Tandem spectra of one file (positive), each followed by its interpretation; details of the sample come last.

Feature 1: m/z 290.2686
Major [>30%]: 242.2478 [C15H32NO+ (CH4O2 lost)]; 290.2685 [precursor] | Moderate [5-30%]: 56.0499 [C3H6N+]; 58.0657 [C3H8N+]; 74.0602 [C3H8NO+]; 88.0757 [C4H10NO+]; 93.0698 [C7H9+]; 122.0814 [C4H12NO3+]; 135.0803; 273.1847
ID: Ion formula probably C16H36NO3+. Retention 5.1 min.
Structure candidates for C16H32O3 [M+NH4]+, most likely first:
- hydroxyhexadecanoate, CCCCCCCCCCCCCCC(O)C(=O)O: 7%
- 16-hydroxypalmitic acid, O=C(O)CCCCCCCCCCCCCCCO: 3%
- none of these: 90%

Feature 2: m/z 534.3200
Major [>30%]: 184.0733 [C5H15NO4P+] | Moderate [5-30%]: 86.0966 [C5H12N+]; 104.1070 [C5H14NO+]
ID: Tentatively the lipid PC 18:2 (C26H48NO8P, [M+H]+). Retention 5.1 min.

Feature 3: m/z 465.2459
Major [>30%]: 169.0474 [C6H10NaO4+]; 224.1021; 377.1568 [C18H26NaO7+ (C5H12O lost)]; 465.2461 [precursor] | Moderate [5-30%]: 96.0184; 97.0261 [C3H6NaO2+]; 113.0209 [C3H6NaO3+]; 279.1194 [C13H20NaO5+]; 309.1302 [C14H22NaO6+]; 378.1613
ID: Ion C23H38NaO8+, likely [M+Na]+ of C23H38O8; structure open. Retention 5.1 min.

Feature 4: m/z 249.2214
Major [>30%]: 67.0546 [C5H7+]; 81.0702 [C6H9+]; 93.0701 [C7H9+]; 95.0857 [C7H11+]; 203.9388; 208.9437; 226.9545; 249.2209 [precursor] | Moderate [5-30%]: 107.0857 [C8H11+]; 121.1013 [C9H13+]
ID: The ion is C17H29O+. Retention 5.1 min.

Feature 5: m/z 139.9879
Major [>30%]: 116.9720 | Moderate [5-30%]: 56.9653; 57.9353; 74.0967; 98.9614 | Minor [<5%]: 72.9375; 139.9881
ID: Reads as inorganic or metal-containing ion. Retention 5.2 min.

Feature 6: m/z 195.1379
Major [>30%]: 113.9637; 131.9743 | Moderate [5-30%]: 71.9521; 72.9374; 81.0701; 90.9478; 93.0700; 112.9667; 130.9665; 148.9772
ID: Ion C12H19O2+, likely [M+H]+ of C12H18O2; structure open. Some main peaks are unassigned, so the spectrum may be mixed. Retention 5.2 min.

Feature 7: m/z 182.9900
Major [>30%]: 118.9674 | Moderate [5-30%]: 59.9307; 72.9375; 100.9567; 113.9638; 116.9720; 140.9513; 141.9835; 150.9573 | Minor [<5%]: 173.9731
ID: Reads as inorganic or metal-containing ion. Retention 5.2 min.

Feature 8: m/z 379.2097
Major [>30%]: 235.1313 [C12H20NaO3+]; 317.2077 [C18H30NaO3+ (CH2O3 lost)]; 361.1994 [C19H30NaO5+ (H2O lost)] | Moderate [5-30%]: 71.0861 [C5H11+]; 95.0497 [C6H7O+]; 99.0805 [C6H11O+]; 101.0597 [C5H9O2+]; 121.0653 [C8H9O+]; 205.0847; 333.1661 [C17H26NaO5+ (C2H6O lost)]
ID: Ion formula probably C19H32NaO6+. This scan alone may not settle the call. Retention 5.2 min.

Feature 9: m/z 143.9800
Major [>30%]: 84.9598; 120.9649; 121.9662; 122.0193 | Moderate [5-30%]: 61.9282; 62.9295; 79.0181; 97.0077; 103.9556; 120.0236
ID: Reads as inorganic or metal-containing ion. Retention 5.2 min.

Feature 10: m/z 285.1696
Major [>30%]: 81.0337 [C5H5O+]; 81.0701 [C6H9+]; 83.0857 [C6H11+]; 85.0286 [C4H5O2+]; 95.0492 [C6H7O+]; 147.1170 [C11H15+]; 175.1118 [C12H15O+]; 193.1224 [C12H17O2+ (C3H8O3 lost)]; 211.1327 [C12H19O3+ (C3H6O2 lost)]; 285.1668 [precursor]
ID: Ion C15H25O5+, likely [M+H]+ of C15H24O5; structure open. Class: Fatty Acyls. Retention 5.3 min.
Structure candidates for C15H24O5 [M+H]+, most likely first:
- O=C(CCCCCCCc1ccco1)OCC(O)CO (in silico): 11%
- CCC=CCC1C(=O)CCC1CC(=O)OCC(O)CO: 10%
- none of these: 79%

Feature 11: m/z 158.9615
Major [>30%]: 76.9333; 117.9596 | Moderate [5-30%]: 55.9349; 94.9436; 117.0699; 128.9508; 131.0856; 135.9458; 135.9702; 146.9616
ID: Reads as inorganic or metal-containing ion. Retention 5.4 min.

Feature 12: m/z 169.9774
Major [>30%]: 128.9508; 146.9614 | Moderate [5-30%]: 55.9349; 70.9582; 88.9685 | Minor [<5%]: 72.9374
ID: Reads as inorganic or metal-containing ion. Retention 5.4 min.

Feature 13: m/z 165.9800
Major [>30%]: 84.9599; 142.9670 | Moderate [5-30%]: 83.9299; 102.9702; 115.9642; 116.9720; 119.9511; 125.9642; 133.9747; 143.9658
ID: Reads as inorganic or metal-containing ion. Retention 5.4 min.

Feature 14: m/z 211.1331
Major [>30%]: 81.0338 [C5H5O+]; 128.9508; 146.9614 | Moderate [5-30%]: 81.0699 [C6H9+]; 83.0493 [C5H7O+]; 83.0858 [C6H11+]; 91.0544 [C7H7+]; 95.0494 [C6H7O+]; 147.1171 [C11H15+ (CH2O2 + H2O lost)]; 193.1223 [C12H17O2+ (H2O lost)]
ID: Ion C12H19O3+, likely [M+H]+ of C12H18O3; structure open. Retention 5.4 min.
Structure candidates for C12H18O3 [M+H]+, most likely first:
- 2-furan-octanoic acid, O=C(O)CCCCCCCc1ccco1: 44%
- none of these: 56%

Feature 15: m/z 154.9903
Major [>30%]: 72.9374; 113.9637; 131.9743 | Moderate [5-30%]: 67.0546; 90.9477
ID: Reads as inorganic or metal-containing ion. Retention 5.4 min.

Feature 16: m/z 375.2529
Major [>30%]: 67.0545 [C5H7+]; 71.0858 [C5H11+]; 99.0805 [C6H11O+]; 131.0856 [C10H11+]; 141.1277 [C9H17O+]; 143.0857 [C11H11+]; 145.1012 [C11H13+]; 169.1010 [C13H13+]; 301.2158 [C20H29O2+ (C3H6O2 lost)]; 375.2544 [precursor]
ID: The ion is C23H35O4+. This scan alone may not settle the call. Retention 5.4 min.

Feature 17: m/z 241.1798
Major [>30%]: 81.0700 [C6H9+]; 93.0699 [C7H9+]; 117.0701 [C9H9+]; 131.0854 [C10H11+]; 143.0852 [C11H11+ (C3H14O3 lost)]; 157.1013 [C12H13+ (C2H12O3 lost)]; 171.1169 [C13H15+ (CH10O3 lost)]; 173.1326 [C13H17+ (CH8O3 lost)]; 185.1324; 199.1481
ID: Ion formula probably C14H25O3+. Retention 5.4 min.

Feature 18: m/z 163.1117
Major [>30%]: 163.1118 [precursor] | Moderate [5-30%]: 72.9375; 79.0545 [C6H7+ (C5H8O lost)]; 93.0700 [C7H9+ (C4H6O lost)]; 100.0245; 107.0491 [C7H7O+ (C4H8 lost)]; 107.0854 [C8H11+ (C3H4O lost)]; 113.9637; 121.9566; 131.9744
ID: The ion is C11H15O+. Retention 5.4 min.

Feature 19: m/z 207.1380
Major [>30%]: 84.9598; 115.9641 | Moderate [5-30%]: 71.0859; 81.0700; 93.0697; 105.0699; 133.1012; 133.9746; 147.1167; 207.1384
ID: Ion formula probably C13H19O2+. Some main peaks are unassigned, so the spectrum may be mixed. Retention 5.4 min.

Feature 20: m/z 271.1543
Major [>30%]: 67.0546 [C5H7+]; 81.0701 [C6H9+]; 271.1530 [precursor] | Moderate [5-30%]: 57.0340 [C3H5O+]; 71.0496 [C4H7O+]; 85.0650 [C5H9O+]; 91.0543 [C7H7+]; 123.1169 [C9H15+]; 133.1014 [C10H13+]; 151.1122 [C10H15O+]
ID: Ion formula probably C14H23O5+. Retention 5.5 min.

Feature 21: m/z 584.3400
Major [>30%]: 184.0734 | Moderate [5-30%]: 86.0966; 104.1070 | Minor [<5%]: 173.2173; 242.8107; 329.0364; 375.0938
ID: Low-mass fragments fit 104.1070 C5H14NO+, 86.0966 C5H12N+. Commonly read as 104.1070 (choline), though other structures fit. Tentative formulas, best first: C28H51NNaO10+ 0.12. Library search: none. Retention 5.5 min.

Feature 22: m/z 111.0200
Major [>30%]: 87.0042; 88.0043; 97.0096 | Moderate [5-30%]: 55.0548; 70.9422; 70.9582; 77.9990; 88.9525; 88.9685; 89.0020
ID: No formula scored well. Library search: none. Retention 5.5 min.

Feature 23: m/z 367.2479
Major [>30%]: 71.0859 [C5H11+]; 99.0805 [C6H11O+]; 293.2109 [C18H29O3+ (C3H6O2 lost)]; 367.2471 [precursor] | Moderate [5-30%]: 67.0546 [C5H7+]; 69.0702 [C5H9+]; 81.0701 [C6H9+]; 97.1013 [C7H13+]; 125.0962 [C8H13O+]; 275.2004 [C18H27O2+ (C3H8O3 lost)]
ID: Ion formula probably C21H35O5+. Retention 5.5 min.

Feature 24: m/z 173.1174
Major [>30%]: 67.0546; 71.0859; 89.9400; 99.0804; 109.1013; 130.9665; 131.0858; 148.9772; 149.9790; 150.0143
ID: Ion formula probably C9H17O3+. This scan alone may not settle the call. Some main peaks are unassigned, so the spectrum may be mixed. Retention 5.5 min.

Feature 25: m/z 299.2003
Major [>30%]: 299.1999 [precursor] | Moderate [5-30%]: 99.0807 [C6H11O+]; 145.1012 [C11H13+]; 157.1018 [C12H13+]; 169.1019 [C13H13+]; 197.8903; 235.8697; 239.1805; 253.8816; 281.1877
ID: Ion formula probably C20H27O2+. Retention 5.5 min.

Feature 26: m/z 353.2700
Major [>30%]: 67.0546 [C5H7+]; 81.0701 [C6H9+]; 93.0700 [C7H9+]; 95.0856 [C7H11+]; 107.0856 [C8H11+]; 109.1012 [C8H13+]; 121.1012 [C9H13+]; 135.1169 [C10H15+]; 261.2213 [C18H29O+ (C3H8O3 lost)]; 294.2426
ID: Tentatively the lipid MG 18:3 (C21H36O4, [M+H]+). Retention 5.6 min.

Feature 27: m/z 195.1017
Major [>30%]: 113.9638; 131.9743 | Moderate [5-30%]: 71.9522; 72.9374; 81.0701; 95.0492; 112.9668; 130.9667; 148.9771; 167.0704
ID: Ion C11H15O3+, likely [M+H]+ of C11H14O3; structure open. Some main peaks are unassigned, so the spectrum may be mixed. Retention 5.6 min.

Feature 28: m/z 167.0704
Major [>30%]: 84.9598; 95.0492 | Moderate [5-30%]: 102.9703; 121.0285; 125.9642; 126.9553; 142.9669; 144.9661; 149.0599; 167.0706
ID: The ion is C9H11O3+. Possibly formed in the source. Some main peaks are unassigned, so the spectrum may be mixed. Retention 5.6 min.

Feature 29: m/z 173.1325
Major [>30%]: 67.0546 [C5H7+]; 109.1013 [C8H13+ (C5H4 lost)]; 131.0855 [C10H11+ (C3H6 lost)]; 149.9787; 173.1324 [precursor] | Moderate [5-30%]: 117.0699 [C9H9+ (C4H8 lost)]; 118.9675; 145.1014 [C11H13+ (C2H4 lost)]; 148.9771; 150.0143
ID: The ion is C13H17+. This scan alone may not settle the call. Retention 5.6 min.
Structure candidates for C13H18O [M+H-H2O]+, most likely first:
- 1,4,4-trimethyl-2,3-dihydronaphthalen-1-ol, CC1(C)CCC(C)(O)c2ccccc21: 9%
- 2-(5,6,7,8-tetrahydronaphthalen-2-yl)propan-2-ol, CC(C)(O)c1ccc2c(c1)CCCC2: 4%
- 4-(4-propan-2-ylphenyl)but-3-en-2-ol, CC(O)C=Cc1ccc(C(C)C)cc1: 4%
- 2,2,3,3-tetramethyl-1H-inden-1-ol, CC1(C)c2ccccc2C(O)C1(C)C: 3%
- none of these: 80%

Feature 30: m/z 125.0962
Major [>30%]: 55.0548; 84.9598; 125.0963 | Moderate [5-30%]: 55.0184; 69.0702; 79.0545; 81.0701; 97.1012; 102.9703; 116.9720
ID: The ion is C8H13O+. Some main peaks are unassigned, so the spectrum may be mixed. Retention 5.6 min.

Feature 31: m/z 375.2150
Major [>30%]: 129.0547 [C6H9O3+]; 375.2137 [precursor] | Moderate [5-30%]: 57.0339 [C3H5O+]; 67.0546 [C5H7+]; 81.0700 [C6H9+]; 117.0693 [C9H9+]; 131.0857 [C10H11+]; 247.1303 [C13H20NaO3+] | Minor [<5%]: 79.0544 [C6H7+]; 143.0857 [C11H11+]
ID: Ion formula probably C20H32NaO5+. This scan alone may not settle the call. Retention 5.6 min.
Structure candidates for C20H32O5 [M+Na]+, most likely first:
- Thromboxane A2, CCCCCC(O)C=CC1OC2CC(O2)C1CC=CCCCC(=O)O: 21%
- Levuglandin D2, CCCCCC(O)C=CC(C(C)=O)C(C=O)CC=CCCCC(=O)O: 3%
- CCCCCC=CC=CC1CC(C(O)CC=CCCCC(=O)O)OO1: 3%
- none of these: 73%

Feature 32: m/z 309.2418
Major [>30%]: 81.0701 [C6H9+]; 245.0471; 277.2167 [C18H29O2+ (CH4O lost)] | Moderate [5-30%]: 67.0547 [C5H7+]; 71.0861 [C5H11+]; 93.0698 [C7H9+]; 95.0858 [C7H11+]; 109.1017 [C8H13+]; 189.0439; 291.1969
ID: Ion formula probably C19H33O3+. Retention 5.6 min.

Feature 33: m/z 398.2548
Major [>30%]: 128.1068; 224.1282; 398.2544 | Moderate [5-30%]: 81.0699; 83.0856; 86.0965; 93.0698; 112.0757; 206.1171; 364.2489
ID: Low-mass fragments fit 128.1068 C7H14NO+, 112.0757 C6H10NO+, 93.0698 C7H9+, 86.0965 C5H12N+, 83.0856 C6H11+, 81.0699 C6H9+. Tentative formulas, best first: C21H36NO6+ 0.46. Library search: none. Retention 5.6 min.

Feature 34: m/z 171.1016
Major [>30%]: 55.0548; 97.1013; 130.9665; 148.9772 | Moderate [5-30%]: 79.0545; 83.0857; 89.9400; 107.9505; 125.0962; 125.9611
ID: The ion is C9H15O3+. Another ion of the same compound would help confirm this. Some main peaks are unassigned, so the spectrum may be mixed. Retention 5.6 min.

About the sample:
Source: Mus musculus
Acquired on: Q Exactive
Extract: methanol-water (1:1)
Sex: female
Method: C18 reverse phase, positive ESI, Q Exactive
Material: kidney
Data set: ABX 3D Mouse Plates 17-21
